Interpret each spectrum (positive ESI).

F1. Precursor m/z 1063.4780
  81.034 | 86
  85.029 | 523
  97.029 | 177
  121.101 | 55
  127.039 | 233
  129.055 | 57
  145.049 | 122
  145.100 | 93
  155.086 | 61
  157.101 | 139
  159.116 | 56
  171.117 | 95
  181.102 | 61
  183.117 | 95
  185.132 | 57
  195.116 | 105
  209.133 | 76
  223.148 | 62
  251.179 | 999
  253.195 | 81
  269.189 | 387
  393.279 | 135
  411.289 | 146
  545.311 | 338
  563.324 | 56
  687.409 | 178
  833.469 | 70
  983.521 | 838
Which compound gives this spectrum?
Small ions: 155.086 C12H11+, 85.029 C4H5O2+. Elutes at 3.6 min.

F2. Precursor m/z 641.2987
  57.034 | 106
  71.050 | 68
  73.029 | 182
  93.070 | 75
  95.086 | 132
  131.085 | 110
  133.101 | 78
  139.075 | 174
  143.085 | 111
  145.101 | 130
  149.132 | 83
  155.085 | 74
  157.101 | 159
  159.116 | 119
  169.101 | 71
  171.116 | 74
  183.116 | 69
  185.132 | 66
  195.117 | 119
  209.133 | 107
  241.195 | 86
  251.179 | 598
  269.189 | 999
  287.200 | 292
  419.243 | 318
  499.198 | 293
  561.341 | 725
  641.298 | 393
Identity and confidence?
Ion C32H49O11S+, likely [M+H]+ of C32H48O11S; structure open. Confidence 0.72. Elutes at 3.6 min.
Annotated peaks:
641.298: precursor
561.341: C32H49O8+ (SO3 lost)
499.198: C24H35O9S+
287.200: C19H27O2+
269.189: C19H25O+
251.179: C19H23+
241.195: C18H25+
209.133: C16H17+
195.117: C15H15+
185.132: C14H17+
183.116: C14H15+
171.116: C13H15+
169.101: C13H13+
159.116: C12H15+
157.101: C12H13+
155.085: C12H11+
149.132: C11H17+
145.101: C11H13+
143.085: C11H11+
139.075: C8H11O2+
133.101: C10H13+
131.085: C10H11+
95.086: C7H11+
93.070: C7H9+
73.029: C3H5O2+
71.050: C4H7O+
57.034: C3H5O+

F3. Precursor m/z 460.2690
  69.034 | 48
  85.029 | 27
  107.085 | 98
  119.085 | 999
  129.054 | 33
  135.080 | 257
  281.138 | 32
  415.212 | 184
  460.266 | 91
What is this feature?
Neutral losses: C2H7N to 415.212. Small ions: 119.085 C9H11+, 107.085 C8H11+. Candidate ion formulas, none certain: C26H38NO6+ (score 0.39, explains 93%). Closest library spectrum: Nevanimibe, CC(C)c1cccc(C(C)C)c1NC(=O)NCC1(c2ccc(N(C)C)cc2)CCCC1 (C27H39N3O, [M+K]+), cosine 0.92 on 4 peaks; too weak to name it. Elutes at 3.8 min.

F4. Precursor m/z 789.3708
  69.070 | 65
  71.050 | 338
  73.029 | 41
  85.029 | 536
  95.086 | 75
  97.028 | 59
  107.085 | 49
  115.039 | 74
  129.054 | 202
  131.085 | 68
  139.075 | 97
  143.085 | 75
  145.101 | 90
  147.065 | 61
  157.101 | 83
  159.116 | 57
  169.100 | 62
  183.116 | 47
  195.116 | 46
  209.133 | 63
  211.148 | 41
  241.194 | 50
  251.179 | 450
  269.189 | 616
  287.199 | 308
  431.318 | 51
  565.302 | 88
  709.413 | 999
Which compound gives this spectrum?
Tentative composition C38H61O15S+. Confidence 0.87. Elutes at 3.7 min.
Annotated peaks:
709.413: C38H61O12+ (SO3 lost)
287.199: C19H27O2+
269.189: C19H25O+
251.179: C19H23+
241.194: C18H25+
211.148: C16H19+
209.133: C16H17+
195.116: C15H15+
183.116: C14H15+
169.100: C13H13+
159.116: C12H15+
157.101: C12H13+
147.065: C6H11O4+
145.101: C11H13+
143.085: C11H11+
139.075: C8H11O2+
131.085: C10H11+
129.054: C6H9O3+
115.039: C5H7O3+
107.085: C8H11+
97.028: C5H5O2+
95.086: C7H11+
85.029: C4H5O2+
73.029: C3H5O2+
71.050: C4H7O+
69.070: C5H9+

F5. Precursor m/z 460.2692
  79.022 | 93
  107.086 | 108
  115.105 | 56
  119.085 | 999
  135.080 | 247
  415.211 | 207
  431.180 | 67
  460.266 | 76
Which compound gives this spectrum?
Neutral losses: C2H7N to 415.211. Small ions: 119.085 C9H11+, 107.086 C8H11+. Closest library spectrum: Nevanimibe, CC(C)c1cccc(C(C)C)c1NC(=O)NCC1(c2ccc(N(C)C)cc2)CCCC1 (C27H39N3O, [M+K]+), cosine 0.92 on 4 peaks; too weak to name it. Elutes at 3.6 min.

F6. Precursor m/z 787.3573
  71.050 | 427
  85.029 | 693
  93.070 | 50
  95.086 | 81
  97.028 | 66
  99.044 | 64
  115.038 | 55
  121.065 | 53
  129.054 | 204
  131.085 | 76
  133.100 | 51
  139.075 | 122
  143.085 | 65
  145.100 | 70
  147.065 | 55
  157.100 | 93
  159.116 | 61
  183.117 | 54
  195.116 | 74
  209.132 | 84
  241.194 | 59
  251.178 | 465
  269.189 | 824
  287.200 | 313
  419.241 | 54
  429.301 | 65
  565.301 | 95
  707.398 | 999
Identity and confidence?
[M+H]+ of C38H58O15S; a weak lead is C=C1CCC2(OC1)OC1CC3C4CC=C5CC(O)CC(OC6OCC(OS(=O)(=O)O)C(O)C6OC6OC(C)C(O)C(O)C6O)C5(C)C4CCC3(C)C1C2C or something close to it. Likely class: Steroids and steroid derivatives. Confidence 0.51. Elutes at 3.6 min.
Annotated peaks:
707.398: C38H59O12+ (SO3 lost)
287.200: C19H27O2+
269.189: C19H25O+
251.178: C19H23+
241.194: C18H25+
209.132: C16H17+
195.116: C15H15+
183.117: C14H15+
159.116: C12H15+
157.100: C12H13+
147.065: C6H11O4+
145.100: C11H13+
143.085: C11H11+
139.075: C8H11O2+
133.100: C10H13+
131.085: C10H11+
129.054: C6H9O3+
121.065: C8H9O+
115.038: C5H7O3+
99.044: C5H7O2+
97.028: C5H5O2+
95.086: C7H11+
93.070: C7H9+
85.029: C4H5O2+
71.050: C4H7O+
Chance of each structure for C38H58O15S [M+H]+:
0.43 C=C1CCC2(OC1)OC1CC3C4CC=C5CC(O)CC(OC6OCC(OS(=O)(=O)O)C(O)C6OC6OC(C)C(O)C(O)C6O)C5(C)C4CCC3(C)C1C2C
0.03 C=C1COC2(CC1O)OC1CC3C4CC=C5CC(O)CC(OC6OCC(S(=O)(=O)O)C(O)C6OC6OC(C)C(O)C(O)C6O)C5(C)C4CCC3(C)C1C2C
0.54 other

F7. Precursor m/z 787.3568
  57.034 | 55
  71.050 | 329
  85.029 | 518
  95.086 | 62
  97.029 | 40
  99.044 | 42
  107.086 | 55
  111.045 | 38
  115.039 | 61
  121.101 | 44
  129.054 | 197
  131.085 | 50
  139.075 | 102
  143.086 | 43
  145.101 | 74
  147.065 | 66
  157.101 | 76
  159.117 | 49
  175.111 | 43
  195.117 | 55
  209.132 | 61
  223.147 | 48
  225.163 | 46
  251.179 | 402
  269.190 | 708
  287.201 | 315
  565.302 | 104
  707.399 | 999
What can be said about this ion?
[M+H]+ of C38H58O15S; a weak lead is C=C1CCC2(OC1)OC1CC3C4CC=C5CC(O)CC(OC6OCC(OS(=O)(=O)O)C(O)C6OC6OC(C)C(O)C(O)C6O)C5(C)C4CCC3(C)C1C2C or something close to it. Likely class: Steroids and steroid derivatives. Confidence 0.51. Elutes at 3.6 min.
Annotated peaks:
707.399: C38H59O12+ (SO3 lost)
287.201: C19H27O2+
269.190: C19H25O+
251.179: C19H23+
225.163: C17H21+
223.147: C17H19+
209.132: C16H17+
195.117: C15H15+
175.111: C12H15O+
159.117: C12H15+
157.101: C12H13+
147.065: C6H11O4+
145.101: C11H13+
143.086: C11H11+
139.075: C8H11O2+
131.085: C10H11+
129.054: C6H9O3+
121.101: C9H13+
115.039: C5H7O3+
107.086: C8H11+
99.044: C5H7O2+
95.086: C7H11+
85.029: C4H5O2+
71.050: C4H7O+
57.034: C3H5O+
Chance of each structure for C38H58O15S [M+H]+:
0.43 C=C1CCC2(OC1)OC1CC3C4CC=C5CC(O)CC(OC6OCC(OS(=O)(=O)O)C(O)C6OC6OC(C)C(O)C(O)C6O)C5(C)C4CCC3(C)C1C2C
0.03 C=C1COC2(CC1O)OC1CC3C4CC=C5CC(O)CC(OC6OCC(S(=O)(=O)O)C(O)C6OC6OC(C)C(O)C(O)C6O)C5(C)C4CCC3(C)C1C2C
0.54 other

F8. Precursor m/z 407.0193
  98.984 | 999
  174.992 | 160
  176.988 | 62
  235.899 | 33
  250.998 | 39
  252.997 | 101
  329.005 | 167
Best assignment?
Candidate ion formulas, none certain: C14H16O10PS+ (score 0.52, explains 93%). If right, neutral C14H15O10PS, [M+H]+. Under C14H16O10PS+: assigned ions: 329.005 C12H10O9P+, 174.992 C2H7O7S+, 98.984 H4O4P+. Elutes at 3.5 min.

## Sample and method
MS platform: LTQ Orbitrap
Preparation in this study: Purified compounds analysed on an LTQ Orbitrap in positive mode.
This injection: method: LTQ Orbitrap, positive mode; material: purified plant natural compounds; run type: standard
Data set: MSMS-Chooser-[PF077-STDS-01]
MassIVE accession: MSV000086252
